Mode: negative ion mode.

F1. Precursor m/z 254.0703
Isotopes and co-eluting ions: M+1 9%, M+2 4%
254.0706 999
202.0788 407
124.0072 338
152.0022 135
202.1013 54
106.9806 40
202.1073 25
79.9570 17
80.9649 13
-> Ion formula C8H16NO6S-; adduct and structure open. Eluted at 723 s. CE 25.
Peak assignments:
- 254.0706 C8H16NO6S- precursor
- 152.0022 C3H6NO4S-
- 124.0072 C2H6NO3S-
- 106.9806 C2H3O3S-

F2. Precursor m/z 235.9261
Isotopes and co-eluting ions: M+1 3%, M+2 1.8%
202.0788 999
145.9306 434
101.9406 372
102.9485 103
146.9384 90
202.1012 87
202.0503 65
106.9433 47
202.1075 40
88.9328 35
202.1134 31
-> Reads as inorganic or metal-containing ion. Eluted at 726 s. CE 25.

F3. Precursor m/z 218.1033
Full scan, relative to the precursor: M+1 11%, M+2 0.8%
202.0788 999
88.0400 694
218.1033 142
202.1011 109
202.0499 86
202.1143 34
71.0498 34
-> Tentatively pantothenic acid, CC(C)(CO)C(O)C(=O)NCCC(=O)O (C9H17NO5, [M-H]-). Some main peaks are unassigned, so the spectrum may be mixed. Eluted at 732 s. CE 25.

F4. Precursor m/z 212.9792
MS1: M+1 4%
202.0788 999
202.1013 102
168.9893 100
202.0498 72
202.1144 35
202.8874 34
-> Ion formula C4F7O2-; adduct and structure open. Some main peaks are unassigned, so the spectrum may be mixed. Eluted at 737 s. CE 25.

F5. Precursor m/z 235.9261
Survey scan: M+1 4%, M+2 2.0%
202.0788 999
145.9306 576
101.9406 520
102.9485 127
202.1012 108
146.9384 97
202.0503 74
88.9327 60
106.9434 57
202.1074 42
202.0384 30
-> Reads as inorganic or metal-containing ion. Eluted at 739 s. CE 25.

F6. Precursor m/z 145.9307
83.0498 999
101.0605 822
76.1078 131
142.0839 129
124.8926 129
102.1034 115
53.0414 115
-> Not annotated. Eluted at 740 s. CE 25.

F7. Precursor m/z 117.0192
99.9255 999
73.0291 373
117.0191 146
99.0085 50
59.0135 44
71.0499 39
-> C4H5O4-; most likely C4H6O4 as [M-H]-. No structure assigned. The spectrum may be mixed. Eluted at 740 s. CE 25.

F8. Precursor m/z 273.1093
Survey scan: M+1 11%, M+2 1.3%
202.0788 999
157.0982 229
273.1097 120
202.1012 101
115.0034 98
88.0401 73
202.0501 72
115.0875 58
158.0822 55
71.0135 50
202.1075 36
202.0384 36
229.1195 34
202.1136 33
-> Not annotated. Eluted at 744 s. CE 25.

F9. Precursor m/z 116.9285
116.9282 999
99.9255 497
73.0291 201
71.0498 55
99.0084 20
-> Unassigned. Eluted at 747 s. CE 25.

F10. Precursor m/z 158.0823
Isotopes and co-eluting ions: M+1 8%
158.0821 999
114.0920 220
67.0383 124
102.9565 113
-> C7H12NO3-; most likely C7H13NO3 as [M-H]-. No structure assigned. Eluted at 748 s. CE 25.

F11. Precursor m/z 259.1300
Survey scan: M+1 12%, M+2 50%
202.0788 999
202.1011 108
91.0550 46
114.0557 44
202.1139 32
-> Ion formula C11H19N2O5-; adduct and structure open. This scan alone may not settle the call. Some main peaks are unassigned, so the spectrum may be mixed. Eluted at 749 s. CE 25.

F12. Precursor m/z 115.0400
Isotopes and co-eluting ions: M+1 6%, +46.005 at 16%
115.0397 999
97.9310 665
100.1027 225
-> Ion formula C5H7O3-; adduct and structure open. This scan alone may not settle the call. Eluted at 749 s. CE 25.

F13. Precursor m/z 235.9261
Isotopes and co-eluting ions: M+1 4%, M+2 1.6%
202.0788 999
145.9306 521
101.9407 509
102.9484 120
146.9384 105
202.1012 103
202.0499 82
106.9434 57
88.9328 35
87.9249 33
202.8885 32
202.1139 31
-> Reads as inorganic or metal-containing ion. Eluted at 754 s. CE 25.

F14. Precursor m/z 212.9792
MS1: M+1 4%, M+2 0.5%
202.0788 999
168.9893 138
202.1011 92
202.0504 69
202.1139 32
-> Ion formula C4F7O2-; adduct and structure open. Some main peaks are unassigned, so the spectrum may be mixed. Eluted at 755 s. CE 25.

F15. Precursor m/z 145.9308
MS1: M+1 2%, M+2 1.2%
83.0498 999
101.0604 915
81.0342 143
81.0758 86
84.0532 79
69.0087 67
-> Not annotated. Eluted at 757 s. CE 25.

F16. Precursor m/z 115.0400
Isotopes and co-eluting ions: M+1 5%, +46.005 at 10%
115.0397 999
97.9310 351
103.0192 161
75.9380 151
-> Ion formula C5H7O3-; adduct and structure open. Eluted at 762 s. CE 25.

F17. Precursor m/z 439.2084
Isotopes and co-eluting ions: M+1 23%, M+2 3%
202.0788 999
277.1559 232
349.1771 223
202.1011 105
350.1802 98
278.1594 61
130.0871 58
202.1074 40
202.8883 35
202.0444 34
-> Mass differences fit C6H10O5 to 277.1559. Eluted at 767 s. CE 25.

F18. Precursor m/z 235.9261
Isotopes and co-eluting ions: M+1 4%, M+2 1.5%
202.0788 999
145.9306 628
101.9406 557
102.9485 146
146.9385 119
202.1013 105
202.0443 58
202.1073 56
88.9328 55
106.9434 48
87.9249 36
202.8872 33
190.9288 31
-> Reads as inorganic or metal-containing ion. Eluted at 772 s. CE 25.

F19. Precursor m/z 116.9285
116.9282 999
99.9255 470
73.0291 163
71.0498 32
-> Unknown. Eluted at 773 s. CE 25.

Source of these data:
Organism or sample type: Homo sapiens
MS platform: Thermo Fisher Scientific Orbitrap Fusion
Clinical group: maternal vitamin D deficient (25-D <20 ng/mL)
Extract: methanol
Material: infant stool
This injection: chromatography: Reversed phase; Phenomenex Luna C18 (100 mm x 1 mm, 3-micron, 100 angstrom Pore); sample source: Infant Stool MS Ionization; vitamin d status: Low
Study: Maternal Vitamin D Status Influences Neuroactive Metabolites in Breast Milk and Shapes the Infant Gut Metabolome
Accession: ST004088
